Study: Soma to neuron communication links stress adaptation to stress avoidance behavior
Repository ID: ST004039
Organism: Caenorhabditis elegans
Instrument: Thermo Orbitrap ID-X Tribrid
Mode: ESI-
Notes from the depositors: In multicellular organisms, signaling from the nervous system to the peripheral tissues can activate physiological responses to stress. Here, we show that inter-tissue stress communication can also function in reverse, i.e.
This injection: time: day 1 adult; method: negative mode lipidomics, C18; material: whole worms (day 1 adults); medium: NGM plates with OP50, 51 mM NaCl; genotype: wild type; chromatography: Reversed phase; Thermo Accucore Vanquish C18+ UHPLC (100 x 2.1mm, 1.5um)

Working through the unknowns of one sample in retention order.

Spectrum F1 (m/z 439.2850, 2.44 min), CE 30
[439.2856, 100](C28H39O4- (precursor)) [395.2960, 29](C27H39O2-)
[242.2214, 13] [241.2178, 5](C15H29O2-)
[205.7660, 4] [57.0346, 4](C3H5O-)
[171.1057, 4]
ID: Best ion formula, uncertain: C28H39O4-. A better scan would help confirm this. Confidence 0.82.

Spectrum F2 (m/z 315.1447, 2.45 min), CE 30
[59.0138, 100](C2H3O2-) [87.0089, 22](C3H3O3-)
[315.1443, 20](C15H23O7- (precursor)) [191.8572, 14]
[118.0572, 12] [97.0672, 12]
ID: Best ion formula, uncertain: C15H23O7-. Confidence 0.57.

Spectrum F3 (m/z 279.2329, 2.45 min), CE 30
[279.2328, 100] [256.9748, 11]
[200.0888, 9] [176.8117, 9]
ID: Best ion formula, uncertain: C18H31O2-. A better scan would help confirm this.

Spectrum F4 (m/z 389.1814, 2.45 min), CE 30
[59.0137, 100](C2H3O2-) [87.0088, 21](C3H3O3-)
[363.2611, 13] [127.8461, 12]
[303.6957, 11] [256.7908, 10]
ID: Ion formula C18H29O9-; adduct and structure open. A better scan would help confirm this. Confidence 0.96.

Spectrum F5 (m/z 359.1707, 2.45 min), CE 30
[59.0139, 100](C2H3O2-) [113.0602, 19](C6H9O2-)
[352.9756, 15] [245.9903, 14]
[78.9761, 13]
ID: Best ion formula, uncertain: C17H27O8-. Confidence 0.90.

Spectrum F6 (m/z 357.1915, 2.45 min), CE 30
[59.0139, 100](C2H3O2-) [61.9884, 59]
[143.0719, 43](C7H11O3-) [192.9979, 38]
ID: Best ion formula, uncertain: C18H29O7-. Confidence 0.84. The spectrum may be mixed.

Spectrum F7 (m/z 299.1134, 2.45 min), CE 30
[217.0044, 100] [59.0139, 63](C2H3O2-)
[87.0090, 44](C3H3O3-) [113.0610, 37](C6H9O2-)
[299.1130, 29](C14H19O7- (precursor)) [73.0294, 26](C3H5O2-)
[135.9555, 24] [127.0408, 22](C6H7O3-)
[68.9573, 20]
ID: Best ion formula, uncertain: C14H19O7-. Confidence 0.51. The spectrum may be mixed.

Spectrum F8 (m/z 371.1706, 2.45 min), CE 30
[59.0139, 100](C2H3O2-) [87.0092, 47](C3H3O3-)
[57.0346, 45](C3H5O-) [143.9224, 27]
[66.0543, 27] [52.0665, 27]
ID: Ion formula C18H27O8-; adduct and structure open. A better scan would help confirm this. Confidence 0.97. The spectrum may be mixed.

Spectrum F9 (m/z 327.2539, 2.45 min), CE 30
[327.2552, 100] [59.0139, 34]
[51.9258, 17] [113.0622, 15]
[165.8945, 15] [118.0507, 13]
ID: Ion formula C19H35O4-; adduct and structure open. A better scan would help confirm this. The spectrum may be mixed.

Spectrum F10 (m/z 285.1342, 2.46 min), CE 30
[59.0140, 100](C2H3O2-) [267.1971, 63]
[87.0086, 45](C3H3O3-) [64.9918, 41]
[57.0388, 41]
ID: Best ion formula, uncertain: C14H21O6-. A better scan would help confirm this. Confidence 0.89. The spectrum may be mixed.
Ranked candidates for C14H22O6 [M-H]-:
2-(3,7-dimethylocta-2,6-dienoxy)-3-hydroxybutanedioic acid, CC(C)=CCCC(C)=CCOC(C(=O)O)C(O)C(=O)O, p=15%
not listed, p=85%

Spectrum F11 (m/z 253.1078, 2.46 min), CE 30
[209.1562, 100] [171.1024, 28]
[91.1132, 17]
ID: Best ion formula, uncertain: C13H17O5-. This ion alone may not settle the call. The spectrum may be mixed.

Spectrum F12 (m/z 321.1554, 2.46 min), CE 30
[59.0138, 100](C2H3O2-) [97.0664, 51](C6H9O-)
[296.2928, 45] [57.0346, 44](C3H5O-)
[113.0599, 42](C6H9O2-)
ID: Best ion formula, uncertain: C14H25O8-. Confidence 0.54. The spectrum may be mixed.

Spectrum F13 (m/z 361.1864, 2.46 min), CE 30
[59.0139, 100](C2H3O2-) [57.0348, 26](C3H5O-)
[262.9981, 25] [61.9877, 24]
[264.0342, 23] [65.9920, 20]
ID: Best ion formula, uncertain: C17H29O8-. Confidence 0.73. The spectrum may be mixed.

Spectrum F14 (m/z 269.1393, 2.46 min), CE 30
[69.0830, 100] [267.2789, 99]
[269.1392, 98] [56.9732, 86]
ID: Best ion formula, uncertain: C14H21O5-. A better scan would help confirm this. The spectrum may be mixed.

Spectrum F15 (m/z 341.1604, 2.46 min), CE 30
[59.0139, 100](C2H3O2-) [144.1466, 64]
[73.0299, 61](C3H5O2-) [87.0081, 58](C3H3O3-)
ID: Best ion formula, uncertain: C17H25O7-. Confidence 0.85. The spectrum may be mixed.

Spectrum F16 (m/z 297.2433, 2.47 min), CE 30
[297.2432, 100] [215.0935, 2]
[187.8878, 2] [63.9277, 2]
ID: Ion formula C18H33O3-; adduct and structure open. A better scan would help confirm this.

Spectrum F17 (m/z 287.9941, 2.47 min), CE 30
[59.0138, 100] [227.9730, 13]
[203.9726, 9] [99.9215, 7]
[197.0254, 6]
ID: Neutral losses: C2H4O2 to 227.9730.

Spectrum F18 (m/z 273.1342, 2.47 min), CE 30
[273.1349, 100](C13H21O6- (precursor)) [59.0138, 91](C2H3O2-)
[213.0769, 91](C10H13O5-) [87.0089, 53](C3H3O3-)
[267.1887, 23] [179.7905, 21]
ID: Best ion formula, uncertain: C13H21O6-. Confidence 0.86. The spectrum may be mixed.

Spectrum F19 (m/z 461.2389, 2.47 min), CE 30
[59.0139, 100](C2H3O2-) [87.0088, 24](C3H3O3-)
[139.1209, 19] [221.1018, 16]
[89.8791, 15] [114.1426, 15]
ID: Best ion formula, uncertain: C22H37O10-. Confidence 0.58. The spectrum may be mixed.
